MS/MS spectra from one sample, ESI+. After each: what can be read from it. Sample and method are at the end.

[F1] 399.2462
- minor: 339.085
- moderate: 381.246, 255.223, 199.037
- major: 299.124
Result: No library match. No formula scored well. Eluted at 86.2 min.

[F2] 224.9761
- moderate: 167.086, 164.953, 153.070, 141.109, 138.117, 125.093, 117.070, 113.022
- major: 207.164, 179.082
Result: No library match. No formula scored well. Eluted at 87.5 min.

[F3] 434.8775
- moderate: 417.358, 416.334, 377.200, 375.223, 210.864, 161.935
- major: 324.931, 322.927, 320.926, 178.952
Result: Likely inorganic or metal-containing ion. A better scan would help confirm this. (p = 0.78). Eluted at 90.0 min.

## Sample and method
Source: Homo sapiens
MS platform: LTQ Orbitrap Velos
Study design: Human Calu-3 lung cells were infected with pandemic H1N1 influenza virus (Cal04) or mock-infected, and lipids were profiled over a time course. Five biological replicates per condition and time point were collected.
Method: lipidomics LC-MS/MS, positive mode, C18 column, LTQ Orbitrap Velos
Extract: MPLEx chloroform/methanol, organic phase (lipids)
Treatment: pandemic H1N1 influenza virus (Cal04)
Time: 0 h
Strain: Calu-3
Material: cultured lung cells, lipid extract
Data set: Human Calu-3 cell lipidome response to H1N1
